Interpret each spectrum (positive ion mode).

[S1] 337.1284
320.149 41
319.131 61
319.116 72 C17H19O6+
305.149 63
305.113 100
301.107 41 C17H17O5+
291.135 63
291.122 66 C16H19O5+
277.119 59
277.106 64 C15H17O5+
273.112 76 C16H17O4+
259.096 80 C15H15O4+
245.116 47 C15H17O3+
231.101 97 C14H15O3+
217.086 77 C13H13O3+
215.106 41 C14H15O2+
213.091 57 C14H13O2+
203.106 66 C13H15O2+
203.070 64 C12H11O3+
199.111 50 C14H15O+
199.075 42 C13H11O2+
189.091 67 C12H13O2+
187.111 43 C13H15O+
187.075 40 C12H11O2+
185.096 46 C13H13O+
175.075 51 C11H11O2+
173.096 40 C12H13O+
163.075 39 C10H11O2+
Interpretation: Likely formula C17H20O7 ([M+H]+, ion C17H21O7+). Estimated probability 0.71. Elutes at 250 s.

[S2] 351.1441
333.147 33
333.133 34 C18H21O6+
319.129 100
315.123 33 C18H19O5+
305.138 41 C17H21O5+
305.101 33 C16H17O6+
291.135 41
291.122 36 C16H19O5+
287.128 50 C17H19O4+
277.119 34
273.112 47 C16H17O4+
273.075 32 C15H13O5+
259.096 31 C15H15O4+
255.101 32 C16H15O3+
245.117 51 C15H17O3+
245.081 30 C14H13O4+
231.101 49 C14H15O3+
227.106 35 C15H15O2+
217.086 42 C13H13O3+
213.091 36 C14H13O2+
203.106 37 C13H15O2+
201.091 31 C13H13O2+
199.075 29 C13H11O2+
189.091 34 C12H13O2+
187.075 35 C12H11O2+
185.096 39 C13H13O+
173.096 33 C12H13O+
159.080 32 C11H11O+
Interpretation: Likely formula C18H22O7 ([M+H]+, ion C18H23O7+). Estimated probability 0.90. Elutes at 267 s.

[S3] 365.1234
347.161 55
347.124 64
347.112 55 C18H19O7+
333.144 88
333.108 100
329.139 35
319.117 52 C17H19O6+
305.149 34
305.114 34
301.143 36
301.106 51 C17H17O5+
287.091 37 C16H15O5+
273.112 48 C16H17O4+
259.096 49 C15H15O4+
241.085 41 C15H13O3+
231.101 51 C14H15O3+
227.106 34 C15H15O2+
217.085 36 C13H13O3+
215.106 37 C14H15O2+
213.091 43 C14H13O2+
203.106 37 C13H15O2+
203.070 33 C12H11O3+
201.091 36 C13H13O2+
199.075 33 C13H11O2+
189.090 39 C12H13O2+
185.096 35 C13H13O+
175.075 37 C11H11O2+
173.096 34 C12H13O+
Interpretation: Likely formula C18H20O8 ([M+H]+, ion C18H21O8+). Estimated probability 0.83. Elutes at 238 s.

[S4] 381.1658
365.160 31
365.123 71
364.248 27
364.175 41
364.139 100
364.103 25
350.123 85 C17H20NO7+
350.087 22
347.149 41
347.112 51
346.129 32 C18H20NO6+
336.144 50 C17H22NO6+
332.113 33
329.138 27
322.129 48 C16H20NO6+
319.118 25 C17H19O6+
318.135 26
308.112 28 C15H18NO6+
304.118 48 C16H18NO5+
301.143 20
301.107 22 C17H17O5+
290.103 23 C15H16NO5+
286.108 21 C16H16NO4+
262.107 20 C14H16NO4+
215.106 20 C14H15O2+
119.085 22 C9H11+
118.050 38 C4H8NO3+
105.070 20 C8H9+
Interpretation: Tentative composition C18H25N2O7+. Estimated probability 0.57. Elutes at 236 s.

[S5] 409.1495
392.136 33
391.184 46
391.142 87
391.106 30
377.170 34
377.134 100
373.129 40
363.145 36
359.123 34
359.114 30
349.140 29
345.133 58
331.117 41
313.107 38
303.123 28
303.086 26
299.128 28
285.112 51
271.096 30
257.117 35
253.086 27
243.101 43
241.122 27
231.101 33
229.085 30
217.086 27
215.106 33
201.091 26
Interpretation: Neutral losses: CH2O2 + H2O to 345.133, C6H12O6 to 229.085. Elutes at 254 s.

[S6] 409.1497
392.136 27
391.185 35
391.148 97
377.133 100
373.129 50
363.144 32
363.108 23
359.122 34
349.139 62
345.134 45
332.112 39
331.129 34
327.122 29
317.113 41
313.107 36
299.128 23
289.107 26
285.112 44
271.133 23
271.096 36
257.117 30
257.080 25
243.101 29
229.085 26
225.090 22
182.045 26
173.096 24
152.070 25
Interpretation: Neutral losses: CH2O2 to 363.144, C2H6O to 363.108, CH2O2 + H2O to 345.134, C6H12O6 to 229.085. Fragments with one fitting formula: 152.070 C8H10NO2+. Elutes at 239 s.

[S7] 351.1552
351.155 100 precursor
333.146 22
333.133 18
319.129 61 C16H19N2O5+
315.122 11
305.138 17
305.102 15 C16H17O6+
291.134 21
287.127 20
287.091 14 C16H15O5+
277.119 12
273.112 19 C16H17O4+
259.096 15 C15H15O4+
245.117 19 C15H17O3+
245.080 13 C14H13O4+
231.101 17 C14H15O3+
227.106 18 C15H15O2+
217.085 14 C13H13O3+
215.107 12 C14H15O2+
213.091 15 C14H13O2+
203.106 13 C13H15O2+
201.091 13 C13H13O2+
199.111 14 C14H15O+
199.075 12 C13H11O2+
189.091 16 C12H13O2+
185.096 13 C13H13O+
173.096 11 C12H13O+
157.101 12 C12H13+
Interpretation: Tentative composition C17H23N2O6+. Estimated probability 0.75. Elutes at 247 s.

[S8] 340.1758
340.175 100 precursor
322.164 8 C17H24NO5+
322.128 20
308.112 16
294.133 9 C15H20NO5+
290.138 7 C16H20NO4+
290.102 7
280.154 44 C15H22NO4+
280.117 13 C14H18NO5+
276.122 6 C15H18NO4+
262.143 7 C15H20NO3+
262.107 11 C14H16NO4+
248.127 12 C14H18NO3+
234.148 7 C14H20NO2+
234.112 6 C13H16NO3+
230.117 10 C14H16NO2+
203.106 10 C13H15O2+
202.122 14 C13H16NO+
191.106 8 C12H15O2+
175.111 9 C12H15O+
161.096 9 C11H13O+
152.070 9 C8H10NO2+
126.055 7 C6H8NO2+
119.085 6 C9H11+
102.054 8 C4H8NO2+
95.085 17 C7H11+
88.039 34 C3H6NO2+
80.049 8 C5H6N+
Interpretation: Likely formula C17H25NO6 ([M+H]+, ion C17H26NO6+). Class: Carboxylic acids and derivatives. Estimated probability 0.84. Elutes at 244 s.

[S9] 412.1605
412.159 100 precursor
395.170 34
395.133 70 C19H23O9+
394.184 19
394.150 46 C19H24NO8+
394.114 22
380.134 46 C18H22NO8+
377.159 54
377.123 73 C19H21O8+
376.140 21
366.154 18 C18H24NO7+
363.107 17 C18H19O8+
362.124 27
359.149 29
359.113 42 C19H19O7+
352.139 20 C17H22NO7+
349.128 37 C18H21O7+
345.096 18 C18H17O7+
334.129 29 C17H20NO6+
331.154 19
331.117 32 C18H19O6+
320.113 16 C16H18NO6+
317.102 23 C17H17O6+
313.143 19
303.122 15 C17H19O5+
289.107 24 C16H17O5+
285.112 14 C17H17O4+
243.101 15 C15H15O3+
Interpretation: Tentative composition C19H26NO9+. Estimated probability 0.76. Elutes at 254 s.

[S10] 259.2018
241.085 4
231.101 5
213.126 5
213.090 7
199.111 7
199.075 8
185.095 7
171.116 4
171.080 7
157.101 6
146.117 30 C7H16NO2+
143.085 6
86.096 100 C5H12N+
Interpretation: [M+H]+ of C13H26N2O3; a weak lead is Leu-leu-ome, COC(=O)C(CC(C)C)NC(=O)C(N)CC(C)C or something close to it. Class: Carboxylic acids and derivatives. Estimated probability 0.57. Elutes at 263 s.

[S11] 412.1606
412.160 100 precursor
395.169 45
395.134 69 C19H23O9+
394.150 44
380.134 37 C18H22NO8+
377.159 53
377.123 69 C19H21O8+
366.156 13
363.108 15 C18H19O8+
362.124 28 C18H20NO7+
359.149 37
359.113 28 C19H19O7+
352.139 19 C17H22NO7+
349.165 19
349.128 43 C18H21O7+
335.112 17 C17H19O7+
334.129 28 C17H20NO6+
331.154 29
331.118 31 C18H19O6+
320.113 18 C16H18NO6+
317.138 14 C18H21O5+
317.102 20 C17H17O6+
313.143 16
313.107 13 C18H17O5+
303.123 21 C17H19O5+
299.091 14 C17H15O5+
271.096 13 C16H15O4+
210.148 15 C12H20NO2+
Interpretation: Tentative composition C19H26NO9+. Estimated probability 0.76. Elutes at 266 s.

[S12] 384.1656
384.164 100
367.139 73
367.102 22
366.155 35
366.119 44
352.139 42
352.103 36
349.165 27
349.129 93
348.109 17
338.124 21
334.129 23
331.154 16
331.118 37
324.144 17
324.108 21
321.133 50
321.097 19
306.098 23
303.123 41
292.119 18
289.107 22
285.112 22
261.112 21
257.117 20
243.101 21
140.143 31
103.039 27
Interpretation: The ion is C18H26NO8+. Elutes at 248 s.

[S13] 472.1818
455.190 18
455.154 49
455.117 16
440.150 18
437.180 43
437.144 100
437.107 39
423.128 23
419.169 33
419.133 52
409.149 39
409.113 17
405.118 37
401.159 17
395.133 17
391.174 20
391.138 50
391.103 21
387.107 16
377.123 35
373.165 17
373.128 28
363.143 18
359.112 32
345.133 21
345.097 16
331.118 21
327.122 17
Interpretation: Neutral losses: NH3 to 455.154, H2O + NH3 to 437.144. Candidate ion formulas, none certain: C21H30NO11+ 0.83. Top candidate: [M+NH4]+ of C21H26O11. If C21H30NO11+: fragments: 455.154 C21H27O11+, 437.144 C21H25O10+, 423.128 C20H23O10+, 419.133 C21H23O9+, 409.149 C20H25O9+, 409.113 C19H21O10+, 405.118 C20H21O9+, 395.133 C19H23O9+, 391.138 C20H23O8+, 387.107 C20H19O8+, 377.123 C19H21O8+, 373.128 C20H21O7+, 363.143 C19H23O7+, 359.112 C19H19O7+, 345.133 C19H21O6+, 345.097 C18H17O7+, 331.118 C18H19O6+, 327.122 C19H19O5+. Elutes at 262 s.

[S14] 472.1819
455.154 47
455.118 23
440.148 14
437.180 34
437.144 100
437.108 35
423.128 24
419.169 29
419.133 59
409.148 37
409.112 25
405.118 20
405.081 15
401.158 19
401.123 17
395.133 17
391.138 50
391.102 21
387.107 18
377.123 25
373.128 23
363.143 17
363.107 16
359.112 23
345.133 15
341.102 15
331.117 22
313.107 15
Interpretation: Neutral losses: NH3 to 455.154, H2O + NH3 to 437.144. Candidate ion formulas, none certain: C21H30NO11+ 0.82. Top candidate: [M+NH4]+ of C21H26O11. If C21H30NO11+: fragments: 455.154 C21H27O11+, 437.144 C21H25O10+, 423.128 C20H23O10+, 419.133 C21H23O9+, 409.148 C20H25O9+, 409.112 C19H21O10+, 405.118 C20H21O9+, 401.123 C21H21O8+, 395.133 C19H23O9+, 391.138 C20H23O8+, 391.102 C19H19O9+, 387.107 C20H19O8+, 377.123 C19H21O8+, 373.128 C20H21O7+, 363.143 C19H23O7+, 363.107 C18H19O8+, 359.112 C19H19O7+, 345.133 C19H21O6+, 341.102 C19H17O6+, 331.117 C18H19O6+, 313.107 C18H17O5+. Elutes at 245 s.

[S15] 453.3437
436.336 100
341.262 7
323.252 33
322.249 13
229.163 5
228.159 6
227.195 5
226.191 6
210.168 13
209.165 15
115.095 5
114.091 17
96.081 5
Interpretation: Tentative composition C24H45N4O4+. Some main peaks are unassigned, so the spectrum may be mixed. Elutes at 233 s.

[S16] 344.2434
327.123 14
313.108 8
299.128 17
299.091 7
285.112 13
285.075 8
271.132 9
271.096 11
267.101 9
257.117 12
257.080 9
253.122 11
242.175 100 C13H24NO3+
241.122 8
239.106 13
229.086 8
225.127 9
225.091 12
211.111 11
201.091 8
197.096 10
171.080 8 C12H11O+
143.085 8 C11H11+
124.120 11
123.117 11 C9H15+
103.094 25
102.091 73
81.069 7 C6H9+
Interpretation: Tentative composition C18H34NO5+. Estimated probability 0.78. Elutes at 257 s.

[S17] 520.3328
504.310 59
504.189 9
504.149 12
503.197 10
503.163 21
489.189 17
489.149 12
425.126 7
412.139 6
273.922 7
257.117 6 C16H17O3+
255.939 6
239.106 7 C16H15O2+
182.081 8 C9H12NO3+
178.115 16
177.112 29 C8H17O4+ from *CCOCCOCCOCCO
168.065 7 C8H10NO3+
134.089 25
133.086 70 C6H13O3+ from *CCOCCOCCO
127.033 5
90.063 14
89.059 100 C4H9O2+ from *CCOCCO
87.044 9 C4H7O2+
81.033 7 C5H5O+
Interpretation: [M+NH4]+ of C22H46O12, probably undecaethylene glycol, OCCOCCOCCOCCOCCOCCOCCOCCOCCOCCOCCO. Class: Organooxygen compounds. A better scan would help confirm this. Estimated probability 0.77. Elutes at 232 s.
Structure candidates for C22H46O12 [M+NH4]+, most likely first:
- undecaethylene glycol, OCCOCCOCCOCCOCCOCCOCCOCCOCCOCCOCCO 77%
- CCOC(O)COCCOCCOCCOCCOCCOCCOCCOCCOCCO 4%
- something else 19%

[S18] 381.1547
364.140 37
363.156 42
363.145 57
363.107 39
349.139 100
345.133 49 C19H21O6+
335.149 38
335.112 52 C17H19O7+
321.146 39
317.138 35 C18H21O5+
303.123 49 C17H19O5+
303.085 39 C16H15O6+
299.127 44 C18H19O4+
285.112 48 C17H17O4+
275.091 44 C15H15O5+
271.096 34 C16H15O4+
261.112 42 C15H17O4+
257.117 46 C16H17O3+
257.081 37
243.101 51 C15H15O3+
231.101 34 C14H15O3+
229.085 42 C14H13O3+
215.106 51 C14H15O2+
215.070 34 C13H11O3+
201.091 46 C13H13O2+
189.091 43 C12H13O2+
173.096 35 C12H13O+
161.096 33 C11H13O+
Interpretation: Likely formula C19H24O8 ([M+H]+, ion C19H25O8+). Estimated probability 0.94. Elutes at 262 s.

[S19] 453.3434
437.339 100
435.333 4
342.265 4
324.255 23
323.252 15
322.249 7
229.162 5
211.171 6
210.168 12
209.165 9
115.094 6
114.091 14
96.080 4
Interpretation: The ion is C24H45N4O4+. A better scan would help confirm this. Some main peaks are unassigned, so the spectrum may be mixed. Elutes at 234 s.

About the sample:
Instrument: Orbitrap Fusion Lumos
This injection: method: positive mode, MS2, Orbitrap Fusion Lumos; material: marine dissolved organic matter
Data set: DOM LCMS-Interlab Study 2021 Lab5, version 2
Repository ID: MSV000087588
